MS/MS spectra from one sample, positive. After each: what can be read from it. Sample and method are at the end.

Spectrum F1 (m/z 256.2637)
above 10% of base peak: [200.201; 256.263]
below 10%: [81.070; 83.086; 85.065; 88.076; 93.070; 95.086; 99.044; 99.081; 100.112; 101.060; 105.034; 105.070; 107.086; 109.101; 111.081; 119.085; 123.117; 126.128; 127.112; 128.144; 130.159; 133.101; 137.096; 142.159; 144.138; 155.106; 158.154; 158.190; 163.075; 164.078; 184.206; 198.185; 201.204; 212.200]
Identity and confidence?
C16H34NO+; most likely C16H33NO as [M+H]+. No structure assigned. It comes off at 3.7 min.
Peak formulas, by exact mass: 81.070 = C6H9+ loss of C10H25NO | 83.086 = C6H11+ loss of C10H23NO | 88.076 = C4H10NO+ loss of C12H24 | 95.086 = C7H11+ loss of C9H23NO | 99.081 = C6H11O+ loss of C10H23N | 109.101 = C8H13+ loss of C8H21NO | 123.117 = C9H15+ loss of C7H19NO | 127.112 = C8H15O+ loss of C8H19N | 128.144 = C8H18N+ loss of C8H16O | 130.159 = C8H20N+ loss of C8H14O | 142.159 = C9H20N+ loss of C7H14O | 144.138 = C8H18NO+ loss of C8H16 | 184.206 = C12H26N+ loss of C4H8O | 200.201 = C12H26NO+ loss of C4H8 | 212.200 = C13H26NO+ loss of C3H8 | 256.263 = C16H34NO+ precursor

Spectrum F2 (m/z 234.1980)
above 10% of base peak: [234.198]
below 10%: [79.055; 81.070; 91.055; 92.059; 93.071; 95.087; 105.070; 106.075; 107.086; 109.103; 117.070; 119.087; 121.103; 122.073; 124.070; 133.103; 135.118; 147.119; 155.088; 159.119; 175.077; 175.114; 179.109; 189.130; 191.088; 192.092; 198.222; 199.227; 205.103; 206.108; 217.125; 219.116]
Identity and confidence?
Losses from the precursor: HCl to 198.222. Fragments with one fitting formula: 117.070 C9H9+, 107.086 C8H11+, 105.070 C8H9+, 91.055 C7H7+, 81.070 C6H9+. Possible markers: 91.055 (benzyl or tropylium). Formula: undetermined. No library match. It comes off at 3.8 min.

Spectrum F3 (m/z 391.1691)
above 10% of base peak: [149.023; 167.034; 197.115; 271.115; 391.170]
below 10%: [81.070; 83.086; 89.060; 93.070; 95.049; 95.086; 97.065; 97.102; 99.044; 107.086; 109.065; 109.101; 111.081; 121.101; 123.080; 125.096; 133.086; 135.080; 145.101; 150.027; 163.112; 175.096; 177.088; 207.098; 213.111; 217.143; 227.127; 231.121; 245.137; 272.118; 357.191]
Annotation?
Fragments with one fitting formula: 125.096 C8H13O+, 89.060 C4H9O2+. Formula: undetermined. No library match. It comes off at 3.5 min.

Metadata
Source given for the study: environmental samples
MS platform: Q Exactive
Study design: Samples were analyzed by untargeted data-dependent MS/MS to profile the chemicals of the indoor habitat. The runs include blanks and a QC, and no treatment comparison is designed.
Extract: 50% ethanol swab
Material: surface swab
Setting: roommates apartment
Data set: MS Human Habitat Group 4
